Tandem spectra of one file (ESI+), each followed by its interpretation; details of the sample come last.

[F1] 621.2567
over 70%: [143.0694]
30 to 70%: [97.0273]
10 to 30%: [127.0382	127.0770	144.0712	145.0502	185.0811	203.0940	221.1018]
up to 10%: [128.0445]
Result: Ion C24H45O18+, likely [M+H]+ of C24H44O18; structure open. Eluted at 1.6 min.
Peak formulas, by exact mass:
m/z 221.1018 C9H17O6+
m/z 185.0811 C9H13O4+
m/z 145.0502 C6H9O4+
m/z 143.0694 C7H11O3+
m/z 127.0382 C6H7O3+
m/z 97.0273 C5H5O2+

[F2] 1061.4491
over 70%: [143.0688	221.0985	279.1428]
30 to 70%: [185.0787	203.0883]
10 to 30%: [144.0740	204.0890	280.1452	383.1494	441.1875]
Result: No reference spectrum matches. No confident formula. Eluted at 2.7 min.

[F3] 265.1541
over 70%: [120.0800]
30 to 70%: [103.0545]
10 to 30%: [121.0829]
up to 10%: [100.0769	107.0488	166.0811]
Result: Tentatively Phenylalanylvaline, CC(C)C(NC(=O)C(N)Cc1ccccc1)C(=O)O or a related isomer (C14H20N2O3, [M+H]+). Class: Carboxylic acids and derivatives. Eluted at 0.8 min.
Ranked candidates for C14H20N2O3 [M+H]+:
Phenylalanylvaline, CC(C)C(NC(=O)C(N)Cc1ccccc1)C(=O)O 0.61
none of these 0.39
Peak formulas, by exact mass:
m/z 120.0800 C8H10N+
m/z 107.0488 C7H7O+
m/z 103.0545 C8H7+

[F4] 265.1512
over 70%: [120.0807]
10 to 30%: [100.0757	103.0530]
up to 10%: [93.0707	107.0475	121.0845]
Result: Tentatively Phenylalanylvaline, CC(C)C(NC(=O)C(N)Cc1ccccc1)C(=O)O or a related isomer (C14H20N2O3, [M+H]+). Class: Carboxylic acids and derivatives. Eluted at 0.8 min.
Ranked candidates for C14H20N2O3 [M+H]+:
Phenylalanylvaline, CC(C)C(NC(=O)C(N)Cc1ccccc1)C(=O)O 0.61
none of these 0.39
Peak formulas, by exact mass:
m/z 120.0807 C8H10N+
m/z 107.0475 C7H7O+
m/z 103.0530 C8H7+
m/z 100.0757 C5H10NO+
m/z 93.0707 C7H9+

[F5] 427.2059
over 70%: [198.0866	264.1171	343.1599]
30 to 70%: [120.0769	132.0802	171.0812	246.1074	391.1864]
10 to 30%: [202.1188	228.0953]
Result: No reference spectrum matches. No confident formula. Mass differences fit 2 H2O to 391.1864. Small ions: 132.0802 C9H10N+. Eluted at 2.8 min.

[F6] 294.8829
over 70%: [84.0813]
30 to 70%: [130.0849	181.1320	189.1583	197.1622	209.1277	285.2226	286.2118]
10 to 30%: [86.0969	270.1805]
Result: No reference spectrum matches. No confident formula. Small ions: 86.0969 C5H12N+, 84.0813 C5H10N+. Often a marker: 86.0969 (leucine or isoleucine immonium), 84.0813 (lysine or pipecolate immonium); isomers are possible. Eluted at 2.6 min.

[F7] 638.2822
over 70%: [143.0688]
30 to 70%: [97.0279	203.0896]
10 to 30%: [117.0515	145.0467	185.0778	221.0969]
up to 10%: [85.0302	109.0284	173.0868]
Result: Ion C24H48NO18+, likely [M+NH4]+ of C24H44O18; structure open. Class: Organooxygen compounds. Eluted at 1.4 min.
Peak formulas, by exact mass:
m/z 221.0969 C16H13O+
m/z 203.0896 C9H15O5+
m/z 143.0688 C7H11O3+
m/z 109.0284 C6H5O2+
m/z 97.0279 C5H5O2+

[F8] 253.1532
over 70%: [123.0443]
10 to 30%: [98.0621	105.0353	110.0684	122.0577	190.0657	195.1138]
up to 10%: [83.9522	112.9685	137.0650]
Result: Best ion formula, uncertain: C13H21N2O3+. Eluted at 1.2 min.
Peak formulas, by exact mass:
m/z 195.1138 C10H15N2O2+ (loss of C3H6O)
m/z 123.0443 C7H7O2+

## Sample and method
The study covers: Homo sapiens, Bacteria
Instrument: Orbitrap Fusion
Preparation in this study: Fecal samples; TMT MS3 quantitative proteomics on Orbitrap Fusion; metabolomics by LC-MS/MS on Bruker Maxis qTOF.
Data set: UC Severity Multiomics MSV000082094
Repository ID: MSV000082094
